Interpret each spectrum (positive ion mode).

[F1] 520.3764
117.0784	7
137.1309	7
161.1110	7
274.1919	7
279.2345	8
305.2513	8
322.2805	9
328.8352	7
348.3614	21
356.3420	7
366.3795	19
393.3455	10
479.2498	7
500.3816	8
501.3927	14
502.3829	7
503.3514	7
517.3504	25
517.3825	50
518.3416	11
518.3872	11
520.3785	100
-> Best ion formula, uncertain: C27H55NO6P+. This scan alone may not settle the call. Retention time: 588 s.

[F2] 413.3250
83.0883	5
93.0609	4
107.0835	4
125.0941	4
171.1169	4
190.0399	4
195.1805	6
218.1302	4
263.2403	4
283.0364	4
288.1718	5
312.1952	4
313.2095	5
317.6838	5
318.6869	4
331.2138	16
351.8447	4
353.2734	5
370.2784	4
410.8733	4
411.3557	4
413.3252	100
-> Composition C22H46NaO5+; not identified further. This ion alone may not settle the call. Retention time: 576 s.

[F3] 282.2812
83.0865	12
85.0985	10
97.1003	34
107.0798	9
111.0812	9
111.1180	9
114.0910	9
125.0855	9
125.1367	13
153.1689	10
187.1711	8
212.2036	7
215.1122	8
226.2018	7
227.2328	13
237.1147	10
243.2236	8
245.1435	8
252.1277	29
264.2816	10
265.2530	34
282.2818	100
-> Composition C18H36NO+; not identified further. This scan alone may not settle the call. Retention time: 580 s.

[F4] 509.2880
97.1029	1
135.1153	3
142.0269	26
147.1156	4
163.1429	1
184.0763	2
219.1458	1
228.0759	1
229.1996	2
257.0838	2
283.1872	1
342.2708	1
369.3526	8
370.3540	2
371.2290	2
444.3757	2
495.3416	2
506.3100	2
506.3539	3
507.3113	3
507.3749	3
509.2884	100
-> Best ion formula, uncertain: C29H42NaO6+. This scan alone may not settle the call. Estimated probability 0.83. Retention time: 577 s.
Peak formulas, by exact mass: m/z 142.0269 C6H6O4+•; m/z 283.1872 C14H28NaO4+; m/z 509.2884 C29H42NaO6+ precursor

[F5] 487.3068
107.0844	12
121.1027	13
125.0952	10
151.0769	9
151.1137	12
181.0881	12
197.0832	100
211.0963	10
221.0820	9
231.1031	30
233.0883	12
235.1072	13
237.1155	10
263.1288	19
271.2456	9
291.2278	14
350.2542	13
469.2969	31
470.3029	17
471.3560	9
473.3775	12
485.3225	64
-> Composition C29H43O6+; not identified further. This scan alone may not settle the call. Much of the strong signal is not assigned to this ion. Retention time: 581 s.

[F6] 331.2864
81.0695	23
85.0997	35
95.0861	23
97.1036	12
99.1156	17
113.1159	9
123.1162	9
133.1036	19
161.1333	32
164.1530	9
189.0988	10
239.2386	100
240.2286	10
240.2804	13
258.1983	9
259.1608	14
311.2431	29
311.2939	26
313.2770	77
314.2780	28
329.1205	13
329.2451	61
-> Best ion formula, uncertain: C19H39O4+. Retention time: 583 s.

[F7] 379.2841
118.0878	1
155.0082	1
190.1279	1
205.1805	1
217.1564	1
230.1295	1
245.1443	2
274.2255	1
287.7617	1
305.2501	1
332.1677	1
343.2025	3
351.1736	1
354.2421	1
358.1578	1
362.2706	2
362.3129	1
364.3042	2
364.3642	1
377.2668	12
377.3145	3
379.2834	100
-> Best ion formula, uncertain: C21H40NaO4+. This ion alone may not settle the call. Retention time: 589 s.

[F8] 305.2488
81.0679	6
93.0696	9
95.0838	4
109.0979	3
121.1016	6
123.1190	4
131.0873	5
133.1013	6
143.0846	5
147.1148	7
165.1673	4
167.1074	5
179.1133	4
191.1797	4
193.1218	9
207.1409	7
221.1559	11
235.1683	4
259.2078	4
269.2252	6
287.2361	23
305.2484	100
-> Composition C20H33O2+; not identified further. Retention time: 588 s.

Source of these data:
Organism: Mus musculus
Mass spectrometer: maXis
Preparation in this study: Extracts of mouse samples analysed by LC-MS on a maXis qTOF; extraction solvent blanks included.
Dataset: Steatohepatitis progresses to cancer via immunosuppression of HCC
